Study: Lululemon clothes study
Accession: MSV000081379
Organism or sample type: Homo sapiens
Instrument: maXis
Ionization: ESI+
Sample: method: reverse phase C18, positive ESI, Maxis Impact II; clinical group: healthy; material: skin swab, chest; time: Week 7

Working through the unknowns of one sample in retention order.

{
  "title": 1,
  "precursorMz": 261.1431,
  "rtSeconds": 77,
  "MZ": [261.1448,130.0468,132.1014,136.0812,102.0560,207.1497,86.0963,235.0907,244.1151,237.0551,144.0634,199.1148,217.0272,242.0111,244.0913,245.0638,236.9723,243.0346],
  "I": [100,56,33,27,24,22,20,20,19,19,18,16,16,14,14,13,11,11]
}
Ion formula C11H21N2O5+; adduct and structure open. A better scan would help confirm this. Some main peaks are unassigned, so the spectrum may be mixed.

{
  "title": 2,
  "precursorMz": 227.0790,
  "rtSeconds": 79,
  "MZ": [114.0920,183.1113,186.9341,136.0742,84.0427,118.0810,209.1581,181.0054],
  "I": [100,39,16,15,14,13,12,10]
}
Ion formula C11H12N2NaO2+; adduct and structure open. Another ion of the same compound would help confirm this.

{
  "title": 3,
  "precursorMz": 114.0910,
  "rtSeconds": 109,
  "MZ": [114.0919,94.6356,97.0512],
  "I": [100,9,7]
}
Ion formula C6H12NO+; adduct and structure open. A better scan would help confirm this.

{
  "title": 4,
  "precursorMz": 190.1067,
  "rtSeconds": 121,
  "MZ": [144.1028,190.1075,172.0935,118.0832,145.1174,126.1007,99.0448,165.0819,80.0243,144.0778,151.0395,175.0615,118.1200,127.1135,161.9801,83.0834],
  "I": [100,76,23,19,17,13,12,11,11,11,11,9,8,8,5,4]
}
Tentative composition C8H16NO4+. Class: Carboxylic acids and derivatives. Estimated probability 0.81.
Assigned peaks: m/z 99.0448 C5H7O2+ | m/z 144.1028 C7H14NO2+ | m/z 190.1075 C8H16NO4+ precursor

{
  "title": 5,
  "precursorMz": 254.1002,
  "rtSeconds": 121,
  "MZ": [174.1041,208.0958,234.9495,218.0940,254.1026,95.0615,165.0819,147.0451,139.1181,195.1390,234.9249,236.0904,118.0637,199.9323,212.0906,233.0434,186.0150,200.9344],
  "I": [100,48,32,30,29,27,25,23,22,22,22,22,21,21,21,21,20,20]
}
Ion formula C12H16NO5+; adduct and structure open. A better scan would help confirm this.

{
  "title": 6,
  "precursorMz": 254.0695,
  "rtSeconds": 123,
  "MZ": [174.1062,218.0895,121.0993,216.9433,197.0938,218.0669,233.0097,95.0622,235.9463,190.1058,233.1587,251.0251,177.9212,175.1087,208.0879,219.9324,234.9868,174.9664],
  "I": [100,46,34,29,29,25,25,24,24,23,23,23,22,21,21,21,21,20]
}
By mass alone: 95.0622 C5H7N2+. No formula scored well. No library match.

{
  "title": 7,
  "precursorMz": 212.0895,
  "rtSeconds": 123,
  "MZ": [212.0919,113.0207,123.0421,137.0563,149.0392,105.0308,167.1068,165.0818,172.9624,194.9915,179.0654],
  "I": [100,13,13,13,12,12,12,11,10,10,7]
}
Ion formula C8H15NNaO4+; adduct and structure open. Another ion of the same compound would help confirm this.

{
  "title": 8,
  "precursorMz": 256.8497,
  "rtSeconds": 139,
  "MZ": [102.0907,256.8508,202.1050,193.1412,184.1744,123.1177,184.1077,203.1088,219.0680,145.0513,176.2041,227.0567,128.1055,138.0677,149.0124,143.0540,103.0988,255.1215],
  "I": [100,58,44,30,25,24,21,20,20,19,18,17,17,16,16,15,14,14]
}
No formula scored well. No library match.

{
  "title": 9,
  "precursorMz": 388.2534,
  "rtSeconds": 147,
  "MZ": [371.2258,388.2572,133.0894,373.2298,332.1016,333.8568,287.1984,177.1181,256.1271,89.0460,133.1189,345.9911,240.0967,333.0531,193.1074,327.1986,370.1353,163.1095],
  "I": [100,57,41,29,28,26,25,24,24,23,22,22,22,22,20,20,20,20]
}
Ion formula C16H38NO9+; adduct and structure open. A better scan would help confirm this. Some main peaks are unassigned, so the spectrum may be mixed.

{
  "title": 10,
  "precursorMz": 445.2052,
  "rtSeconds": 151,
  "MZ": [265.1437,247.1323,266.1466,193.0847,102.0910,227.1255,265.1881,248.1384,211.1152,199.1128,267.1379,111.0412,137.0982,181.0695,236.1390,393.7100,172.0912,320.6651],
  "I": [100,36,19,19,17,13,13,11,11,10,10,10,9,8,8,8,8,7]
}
[M+H]+ of C21H32O10; a weak lead is dihydrophaseic acid 4-O-glucoside, CC(C=CC1(O)C2(C)COC1(C)CC(OC1OC(CO)C(O)C(O)C1O)C2)=CC(=O)O or something close to it. Estimated probability 0.52.
Ranked candidates for C21H32O10 [M+H]+: 52% dihydrophaseic acid 4-O-glucoside, CC(C=CC1(O)C2(C)COC1(C)CC(OC1OC(CO)C(O)C(O)C1O)C2)=CC(=O)O | 48% something else
Assigned peaks: m/z 181.0695 C6H13O6+ | m/z 193.0847 C11H13O3+ | m/z 199.1128 C14H15O+ | m/z 211.1152 C8H19O6+ | m/z 227.1255 C12H19O4+ | m/z 247.1323 C15H19O3+ | m/z 265.1437 C15H21O4+ | m/z 267.1379 C18H19O2+

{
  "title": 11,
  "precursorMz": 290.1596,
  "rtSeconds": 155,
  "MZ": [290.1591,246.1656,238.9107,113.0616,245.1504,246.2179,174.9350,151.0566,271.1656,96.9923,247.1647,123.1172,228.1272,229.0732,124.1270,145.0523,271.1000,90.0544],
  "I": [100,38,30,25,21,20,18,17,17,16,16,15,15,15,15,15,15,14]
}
By mass alone: 113.0616 C6H9O2+, 90.0544 C3H8NO2+. No formula scored well. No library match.

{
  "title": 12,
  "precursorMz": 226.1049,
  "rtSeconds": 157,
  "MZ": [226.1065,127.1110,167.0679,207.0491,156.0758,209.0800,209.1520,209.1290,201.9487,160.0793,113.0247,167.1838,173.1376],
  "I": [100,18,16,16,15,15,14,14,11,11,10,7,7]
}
Tentative composition C9H17NNaO4+. Another ion of the same compound would help confirm this.

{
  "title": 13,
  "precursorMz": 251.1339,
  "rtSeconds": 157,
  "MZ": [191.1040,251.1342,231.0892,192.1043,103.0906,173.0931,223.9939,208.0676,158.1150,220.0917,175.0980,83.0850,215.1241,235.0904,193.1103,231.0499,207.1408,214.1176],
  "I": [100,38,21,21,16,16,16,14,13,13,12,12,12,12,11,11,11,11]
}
Mass differences fit CH5N to 220.0917. By mass alone: 83.0850 C6H11+. No formula scored well. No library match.

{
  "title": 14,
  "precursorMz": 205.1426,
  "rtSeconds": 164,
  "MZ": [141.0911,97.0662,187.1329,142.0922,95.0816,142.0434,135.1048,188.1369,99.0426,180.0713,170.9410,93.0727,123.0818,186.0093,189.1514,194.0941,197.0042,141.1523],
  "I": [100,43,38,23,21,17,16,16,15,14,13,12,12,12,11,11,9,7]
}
Ion C10H21O4+, likely [M+H]+ of C10H20O4; structure open. A better scan would help confirm this. Estimated probability 0.91.
Assigned peaks: m/z 97.0662 C6H9O+ | m/z 99.0426 C5H7O2+ | m/z 123.0818 C8H11O+ | m/z 141.0911 C8H13O2+ | m/z 187.1329 C10H19O3+

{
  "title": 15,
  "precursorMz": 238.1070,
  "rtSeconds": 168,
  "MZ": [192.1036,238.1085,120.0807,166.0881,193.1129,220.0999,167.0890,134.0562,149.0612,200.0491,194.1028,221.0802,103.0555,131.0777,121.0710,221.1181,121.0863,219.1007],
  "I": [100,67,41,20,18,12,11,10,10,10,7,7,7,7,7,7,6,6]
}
Ion C12H16NO4+, likely [M+H]+ of C12H15NO4; structure open. A better scan would help confirm this. Estimated probability 0.79.
Ranked candidates for C12H15NO4 [M+H]+: 39% N-lactoyl-phenylalanine, CC(O)C(=O)NC(Cc1ccccc1)C(=O)O | 5% 2-[(2-methoxyacetyl)amino]-3-phenylpropanoic acid, COCC(=O)NC(Cc1ccccc1)C(=O)O | 3% 3-hydroxypropionyl phenylalanine, O=C(CCO)NC(Cc1ccccc1)C(=O)O | 53% something else
Assigned peaks: m/z 103.0555 C8H7+ | m/z 120.0807 C8H10N+ | m/z 149.0612 C9H9O2+ | m/z 166.0881 C9H12NO2+ | m/z 192.1036 C11H14NO2+ | m/z 221.0802 C12H13O4+ | m/z 238.1085 C12H16NO4+ precursor

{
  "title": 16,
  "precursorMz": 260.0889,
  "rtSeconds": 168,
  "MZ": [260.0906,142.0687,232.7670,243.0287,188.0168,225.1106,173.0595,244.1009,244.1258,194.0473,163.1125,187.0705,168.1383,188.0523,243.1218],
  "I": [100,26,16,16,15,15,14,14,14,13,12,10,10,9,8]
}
Ion formula C12H15NNaO4+; adduct and structure open. Another ion of the same compound would help confirm this.

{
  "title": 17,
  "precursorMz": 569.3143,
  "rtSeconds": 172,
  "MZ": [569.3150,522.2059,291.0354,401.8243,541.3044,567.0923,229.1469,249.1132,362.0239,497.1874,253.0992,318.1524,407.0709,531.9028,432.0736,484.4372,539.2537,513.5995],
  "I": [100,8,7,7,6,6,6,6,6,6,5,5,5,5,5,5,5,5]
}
Tentative composition C24H50NaO13+. Another ion of the same compound would help confirm this.

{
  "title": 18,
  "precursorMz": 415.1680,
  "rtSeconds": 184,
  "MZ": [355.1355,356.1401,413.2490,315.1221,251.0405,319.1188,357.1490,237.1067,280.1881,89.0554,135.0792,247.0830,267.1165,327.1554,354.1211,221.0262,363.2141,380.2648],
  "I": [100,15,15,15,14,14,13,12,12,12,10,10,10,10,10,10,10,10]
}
Formula candidates: C22H27N2O4S+ (score 0.32, explains 73%). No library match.

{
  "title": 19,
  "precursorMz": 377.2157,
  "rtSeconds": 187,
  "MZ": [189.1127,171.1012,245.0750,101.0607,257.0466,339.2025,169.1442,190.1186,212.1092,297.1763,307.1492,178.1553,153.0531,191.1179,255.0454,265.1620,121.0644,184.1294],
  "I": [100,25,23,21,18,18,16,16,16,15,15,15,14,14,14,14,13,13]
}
Ion formula C18H33O8+; adduct and structure open. Another ion of the same compound would help confirm this. Some main peaks are unassigned, so the spectrum may be mixed.

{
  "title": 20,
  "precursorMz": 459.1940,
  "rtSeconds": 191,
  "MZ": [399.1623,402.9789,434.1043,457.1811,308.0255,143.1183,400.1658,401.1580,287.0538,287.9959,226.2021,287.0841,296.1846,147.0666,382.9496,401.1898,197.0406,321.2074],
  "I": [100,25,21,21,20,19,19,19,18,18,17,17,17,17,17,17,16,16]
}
Formula candidates: C24H31N2O5S+ (score 0.09, explains 71%). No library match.

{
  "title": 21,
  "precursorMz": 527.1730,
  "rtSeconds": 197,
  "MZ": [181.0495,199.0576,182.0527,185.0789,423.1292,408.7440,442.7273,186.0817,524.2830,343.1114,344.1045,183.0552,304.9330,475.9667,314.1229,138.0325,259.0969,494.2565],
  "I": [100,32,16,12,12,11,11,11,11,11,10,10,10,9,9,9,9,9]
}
Ion C24H31O13+, likely [M+H]+ of C24H30O13; structure open. A better scan would help confirm this. Estimated probability 0.79.
Ranked candidates for C24H30O13 [M+H]+: 17% COc1cc(C(=O)OCC2OC(Oc3cc(OC)c(OC)c(OC)c3)C(O)C(O)C2O)cc(OC)c1O | 83% something else
Assigned peaks: m/z 181.0495 C9H9O4+ | m/z 185.0789 C9H13O4+ | m/z 259.0969 C15H15O4+ | m/z 423.1292 C20H23O10+

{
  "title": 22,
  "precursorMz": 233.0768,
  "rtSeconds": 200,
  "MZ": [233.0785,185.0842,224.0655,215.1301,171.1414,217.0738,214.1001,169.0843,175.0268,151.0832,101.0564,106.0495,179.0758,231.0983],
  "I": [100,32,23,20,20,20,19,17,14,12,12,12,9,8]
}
Tentative composition C11H14NaO4+. Another ion of the same compound would help confirm this.

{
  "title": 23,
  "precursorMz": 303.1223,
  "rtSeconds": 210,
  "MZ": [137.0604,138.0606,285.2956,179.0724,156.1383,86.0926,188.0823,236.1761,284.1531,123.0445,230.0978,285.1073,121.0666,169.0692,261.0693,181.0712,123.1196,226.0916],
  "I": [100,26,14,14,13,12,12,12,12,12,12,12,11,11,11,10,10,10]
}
Tentative composition C17H19O5+. Estimated probability 0.84.
Assigned peaks: m/z 121.0666 C8H9O+ | m/z 123.0445 C7H7O2+ | m/z 137.0604 C8H9O2+ | m/z 179.0724 C10H11O3+

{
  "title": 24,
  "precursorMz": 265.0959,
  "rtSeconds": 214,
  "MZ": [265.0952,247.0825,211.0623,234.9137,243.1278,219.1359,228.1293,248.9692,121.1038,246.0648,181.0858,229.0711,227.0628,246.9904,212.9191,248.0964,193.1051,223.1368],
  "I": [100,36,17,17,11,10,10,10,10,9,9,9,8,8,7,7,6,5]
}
Tentative composition C16H13N2O2+. A better scan would help confirm this.

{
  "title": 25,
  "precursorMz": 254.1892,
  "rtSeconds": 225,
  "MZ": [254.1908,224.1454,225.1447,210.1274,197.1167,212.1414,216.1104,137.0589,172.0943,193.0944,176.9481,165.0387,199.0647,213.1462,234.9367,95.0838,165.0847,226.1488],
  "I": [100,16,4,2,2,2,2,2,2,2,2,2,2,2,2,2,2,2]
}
Tentative composition C18H24N+.
